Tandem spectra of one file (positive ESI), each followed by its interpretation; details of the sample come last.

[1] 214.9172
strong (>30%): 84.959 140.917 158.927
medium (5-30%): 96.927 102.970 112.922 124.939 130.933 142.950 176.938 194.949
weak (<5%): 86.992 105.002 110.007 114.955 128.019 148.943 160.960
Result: Reads as inorganic or metal-containing ion. Retention time: 14 s.

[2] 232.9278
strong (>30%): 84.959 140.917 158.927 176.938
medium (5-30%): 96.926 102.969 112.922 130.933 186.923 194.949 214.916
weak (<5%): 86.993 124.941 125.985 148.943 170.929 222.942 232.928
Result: Reads as inorganic or metal-containing ion. Retention time: 15 s.

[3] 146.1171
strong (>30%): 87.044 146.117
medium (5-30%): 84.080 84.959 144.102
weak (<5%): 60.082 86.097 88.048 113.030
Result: [M]+ of C7H16NO2; best candidate, uncertain: Acetylcholine, CC(=O)OCC[N+](C)(C)C. Retention time: 15 s.
Chance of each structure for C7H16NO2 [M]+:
  Acetylcholine, CC(=O)OCC[N+](C)(C)C 0.57
  Deoxycarnitine, C[N+](C)(C)CCCC(=O)O 0.09
  not listed 0.34
Peak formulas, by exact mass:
  84.080 = C5H10N+ (C2H6O2 lost)
  87.044 = C4H7O2+ (C3H9N lost)
  146.117 = C7H16NO2+ precursor

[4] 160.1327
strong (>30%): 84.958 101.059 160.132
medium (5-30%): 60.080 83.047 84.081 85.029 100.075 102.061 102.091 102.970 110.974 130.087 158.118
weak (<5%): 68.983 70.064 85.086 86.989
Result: The ion is C8H18NO2+. Retention time: 16 s.

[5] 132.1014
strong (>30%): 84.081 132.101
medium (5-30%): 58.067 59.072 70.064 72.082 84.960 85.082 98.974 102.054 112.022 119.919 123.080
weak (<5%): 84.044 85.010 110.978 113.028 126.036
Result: The ion is C6H14NO2+. Retention time: 16 s.

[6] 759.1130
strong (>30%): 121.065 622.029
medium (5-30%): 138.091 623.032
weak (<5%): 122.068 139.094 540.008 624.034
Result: Fragments with one fitting formula: 138.091 C8H12NO+, 121.065 C8H9O+. Retention time: 30 s.

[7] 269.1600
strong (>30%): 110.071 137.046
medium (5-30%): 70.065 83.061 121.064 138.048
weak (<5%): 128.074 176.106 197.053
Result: Ion formula probably C12H21N4O3+. A better scan would help confirm this. Retention time: 31 s.
Chance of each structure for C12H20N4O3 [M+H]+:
  Histidinyl-Isoleucine, CCC(C)C(NC(=O)C(N)Cc1c[nH]cn1)C(=O)O 0.08
  Histidinyl-Leucine, CC(C)CC(NC(=O)C(N)Cc1c[nH]cn1)C(=O)O 0.06
  not listed 0.86
Peak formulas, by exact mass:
  70.065 = C4H8N+ (C8H13N3O3 lost)
  83.061 = C4H7N2+ (C8H14N2O3 lost)
  110.071 = C5H8N3+ (C7H13NO3 lost)
  121.064 = C8H9O+ (C4H12N4O2 lost)
  137.046 = C5H5N4O+ (C7H16O2 lost)
  176.106 = C11H14NO+ (CH7N3O2 lost)

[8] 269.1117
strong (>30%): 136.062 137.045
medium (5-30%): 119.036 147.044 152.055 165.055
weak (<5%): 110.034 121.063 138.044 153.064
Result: Ion formula probably C12H17N2O5+. A better scan would help confirm this. Retention time: 57 s.

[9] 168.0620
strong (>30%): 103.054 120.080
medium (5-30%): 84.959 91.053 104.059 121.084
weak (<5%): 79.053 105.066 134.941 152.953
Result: Not annotated. Retention time: 62 s.

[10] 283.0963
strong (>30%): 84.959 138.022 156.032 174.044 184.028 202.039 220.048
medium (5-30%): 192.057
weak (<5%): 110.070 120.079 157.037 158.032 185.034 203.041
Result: Likely calcium adduct ion: CaC11H19N2O4+. Retention time: 81 s.

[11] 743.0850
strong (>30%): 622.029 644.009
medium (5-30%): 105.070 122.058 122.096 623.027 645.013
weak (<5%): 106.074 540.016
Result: Fragments with one fitting formula: 122.096 C8H12N+, 105.070 C8H9+. Retention time: 100 s.

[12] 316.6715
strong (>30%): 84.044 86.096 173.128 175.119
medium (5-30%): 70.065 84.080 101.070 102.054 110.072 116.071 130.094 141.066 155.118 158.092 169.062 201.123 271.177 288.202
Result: Fragments with one fitting formula: 116.071 C5H10NO2+, 101.070 C4H9N2O+, 86.096 C5H12N+, 84.080 C5H10N+, 84.044 C4H6NO+, 70.065 C4H8N+. Retention time: 169 s.

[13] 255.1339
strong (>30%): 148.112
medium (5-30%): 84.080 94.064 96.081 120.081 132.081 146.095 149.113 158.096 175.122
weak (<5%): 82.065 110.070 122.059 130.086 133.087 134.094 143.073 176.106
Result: Likely formula C12H18N2O4 ([M+H]+, ion C12H19N2O4+). Retention time: 172 s.
Chance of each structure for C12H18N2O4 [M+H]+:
  pyrraline, NC(CCCCn1c(C=O)ccc1CO)C(=O)O 0.30
  not listed 0.70
Peak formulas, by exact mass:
  84.080 = C5H10N+ (C7H9NO4 lost)
  94.064 = C6H8N+ (C6H11NO4 lost)
  96.081 = C6H10N+ (C6H9NO4 lost)
  120.081 = C8H10N+ (C4H9NO4 lost)
  122.059 = C7H8NO+ (C5H11NO3 lost)
  132.081 = C9H10N+ (C3H9NO4 lost)
  146.095 = C10H12N+ (C2H7NO4 lost)
  148.112 = C10H14N+ (C2H5NO4 lost)
  158.096 = C11H12N+ (CH7NO4 lost)
  175.122 = C11H15N2+ (CH4O4 lost)

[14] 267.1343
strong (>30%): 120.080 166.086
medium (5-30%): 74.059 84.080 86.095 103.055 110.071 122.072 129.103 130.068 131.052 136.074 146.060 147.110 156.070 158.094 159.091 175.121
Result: [M+H]+ of C13H18N2O4; a weak lead is H-Thr-Phe-OH, CC(O)C(N)C(=O)NC(Cc1ccccc1)C(=O)O or something close to it. Likely class: Carboxylic acids and derivatives. Retention time: 173 s.
Chance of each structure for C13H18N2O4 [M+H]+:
  H-Thr-Phe-OH, CC(O)C(N)C(=O)NC(Cc1ccccc1)C(=O)O 0.21
  not listed 0.79
Peak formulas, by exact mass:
  74.059 = C3H8NO+ (C10H11NO3 lost)
  84.080 = C5H10N+ (C8H9NO4 lost)
  103.055 = C8H7+ (C5H12N2O4 lost)
  120.080 = C8H10N+ (C5H9NO4 lost)
  136.074 = C8H10NO+ (C5H9NO3 lost)
  146.060 = C9H8NO+ (C4H11NO3 lost)
  159.091 = C10H11N2+ (C3H8O4 lost)
  166.086 = C9H12NO2+ (C4H7NO2 lost)

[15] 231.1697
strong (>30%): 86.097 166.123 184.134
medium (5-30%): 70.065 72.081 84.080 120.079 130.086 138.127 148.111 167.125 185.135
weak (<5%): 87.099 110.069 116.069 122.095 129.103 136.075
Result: Ion formula probably C11H23N2O3+. A better scan would help confirm this. Retention time: 175 s.
Peak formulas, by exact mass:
  70.065 = C4H8N+ (C7H15NO3 lost)
  72.081 = C4H10N+ (C7H13NO3 lost)
  84.080 = C5H10N+ (C6H13NO3 lost)
  86.097 = C5H12N+ (C6H11NO3 lost)
  130.086 = C6H12NO2+ (C5H11NO lost)
  136.075 = C8H10NO+ (C3H13NO2 lost)
  138.127 = C9H16N+ (C2H7NO3 lost)
  148.111 = C10H14N+ (CH9NO3 lost)
  166.123 = C10H16NO+ (CH7NO2 lost)
  184.134 = C10H18NO2+ (CH5NO lost)

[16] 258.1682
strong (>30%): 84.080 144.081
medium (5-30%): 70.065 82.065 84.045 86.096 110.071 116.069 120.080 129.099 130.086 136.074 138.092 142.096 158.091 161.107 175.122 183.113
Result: Fragments with one fitting formula: 161.107 C10H13N2+, 130.086 C6H12NO2+, 110.071 C5H8N3+, 86.096 C5H12N+, 84.080 C5H10N+, 82.065 C5H8N+, 70.065 C4H8N+. Retention time: 176 s.

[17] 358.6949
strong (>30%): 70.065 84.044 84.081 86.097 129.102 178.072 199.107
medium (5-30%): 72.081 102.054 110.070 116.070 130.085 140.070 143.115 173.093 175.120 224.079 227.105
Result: Fragments with one fitting formula: 129.102 C6H13N2O+, 116.070 C5H10NO2+, 102.054 C4H8NO2+, 86.097 C5H12N+, 84.081 C5H10N+, 84.044 C4H6NO+, 72.081 C4H10N+, 70.065 C4H8N+. Retention time: 177 s.

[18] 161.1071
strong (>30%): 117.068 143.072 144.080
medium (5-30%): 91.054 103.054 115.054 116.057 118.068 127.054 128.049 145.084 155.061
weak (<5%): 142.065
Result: [M+H]+ of C10H12N2, probably Tryptamine, NCCc1c[nH]c2ccccc12. Likely class: Indoles and derivatives. Retention time: 177 s.
Chance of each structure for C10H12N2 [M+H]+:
  Tryptamine, NCCc1c[nH]c2ccccc12 0.83
  not listed 0.17
Peak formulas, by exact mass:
  91.054 = C7H7+ (C3H6N2 lost)
  103.054 = C8H7+ (C2H6N2 lost)
  115.054 = C9H7+ (CH6N2 lost)
  143.072 = C10H9N+•
  144.080 = C10H10N+ (NH3 lost)

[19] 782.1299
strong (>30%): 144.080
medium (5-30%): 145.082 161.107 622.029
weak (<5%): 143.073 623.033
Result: Fragments with one fitting formula: 161.107 C10H13N2+, 144.080 C10H10N+. Retention time: 178 s.

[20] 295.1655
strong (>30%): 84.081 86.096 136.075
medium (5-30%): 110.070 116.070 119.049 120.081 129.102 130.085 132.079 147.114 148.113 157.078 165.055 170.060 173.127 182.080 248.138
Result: [M+H]+ of C15H22N2O4; a weak lead is H-Leu-Tyr-OH, CC(C)CC(N)C(=O)NC(Cc1ccc(O)cc1)C(=O)O or something close to it. Likely class: Carboxylic acids and derivatives. Retention time: 180 s.
Chance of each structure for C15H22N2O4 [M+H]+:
  H-Leu-Tyr-OH, CC(C)CC(N)C(=O)NC(Cc1ccc(O)cc1)C(=O)O 0.45
  Ile-Tyr, CCC(C)C(N)C(=O)NC(Cc1ccc(O)cc1)C(=O)O 0.08
  not listed 0.47
Peak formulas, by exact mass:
  84.081 = C5H10N+
  86.096 = C5H12N+
  116.070 = C5H10NO2+ (C10H13NO2 lost)
  119.049 = C8H7O+ (C7H16N2O3 lost)
  120.081 = C8H10N+ (C7H13NO4 lost)
  129.102 = C6H13N2O+ (C9H10O3 lost)
  130.085 = C6H12NO2+ (C9H11NO2 lost)
  136.075 = C8H10NO+ (C7H13NO3 lost)
  165.055 = C9H9O3+ (C6H14N2O lost)
  173.127 = C8H17N2O2+ (C7H6O2 lost)
  182.080 = C9H12NO3+ (C6H11NO lost)

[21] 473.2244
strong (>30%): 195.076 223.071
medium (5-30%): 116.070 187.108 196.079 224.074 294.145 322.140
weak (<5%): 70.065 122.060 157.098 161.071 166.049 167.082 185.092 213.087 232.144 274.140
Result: Ion formula probably C20H33N4O9+. Another ion of the same compound would help confirm this. Retention time: 181 s.
Peak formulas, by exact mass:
  116.070 = C5H10NO2+
  187.108 = C8H15N2O3+
  195.076 = C9H11N2O3+
  223.071 = C10H11N2O4+
  294.145 = C14H20N3O4+ (C6H13NO5 lost)
  322.140 = C15H20N3O5+ (C5H13NO4 lost)

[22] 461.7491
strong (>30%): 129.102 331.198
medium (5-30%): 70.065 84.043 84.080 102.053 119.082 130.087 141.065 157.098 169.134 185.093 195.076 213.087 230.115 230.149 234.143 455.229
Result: Fragments with one fitting formula: 141.065 C6H9N2O2+, 129.102 C6H13N2O+, 84.080 C5H10N+, 70.065 C4H8N+. Retention time: 182 s.

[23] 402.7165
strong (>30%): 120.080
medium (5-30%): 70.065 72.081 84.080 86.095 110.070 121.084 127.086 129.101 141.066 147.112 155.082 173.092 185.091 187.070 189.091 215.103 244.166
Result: Fragments with one fitting formula: 147.112 C6H15N2O2+, 141.066 C6H9N2O2+, 120.080 C8H10N+, 84.080 C5H10N+, 72.081 C4H10N+, 70.065 C4H8N+. Retention time: 183 s.

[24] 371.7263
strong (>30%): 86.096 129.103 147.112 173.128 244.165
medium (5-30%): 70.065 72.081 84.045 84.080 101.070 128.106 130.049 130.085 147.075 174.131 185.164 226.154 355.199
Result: Fragments with one fitting formula: 147.112 C6H15N2O2+, 129.103 C6H13N2O+, 101.070 C4H9N2O+, 86.096 C5H12N+, 84.080 C5H10N+, 84.045 C4H6NO+, 72.081 C4H10N+, 70.065 C4H8N+. Retention time: 184 s.

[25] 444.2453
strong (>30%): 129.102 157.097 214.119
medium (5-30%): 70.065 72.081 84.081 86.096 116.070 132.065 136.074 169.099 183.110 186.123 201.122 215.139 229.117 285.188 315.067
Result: Likely formula C19H33N5O7 ([M+H]+, ion C19H34N5O7+). Retention time: 184 s.
Chance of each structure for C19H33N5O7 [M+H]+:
  CC(C)C(NC(=O)CN)C(=O)NCC(=O)NC(C(=O)N1CC(O)CC1C(=O)O)C(C)C (in silico) 0.15
  not listed 0.85
Peak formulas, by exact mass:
  70.065 = C4H8N+
  72.081 = C4H10N+
  84.081 = C5H10N+
  86.096 = C5H12N+
  116.070 = C5H10NO2+
  129.102 = C6H13N2O+
  132.065 = C5H10NO3+
  157.097 = C7H13N2O2+
  186.123 = C8H16N3O2+
  201.122 = C9H17N2O3+
  214.119 = C9H16N3O3+
  215.139 = C10H19N2O3+
  229.117 = C8H15N5O3+•

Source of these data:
Source: Acinonyx jubatus
Instrument: maXis
Treatment: original diet (Special Beef)
Material: feces
Method: C18 positive ESI maXis
Health: healthy
Dataset: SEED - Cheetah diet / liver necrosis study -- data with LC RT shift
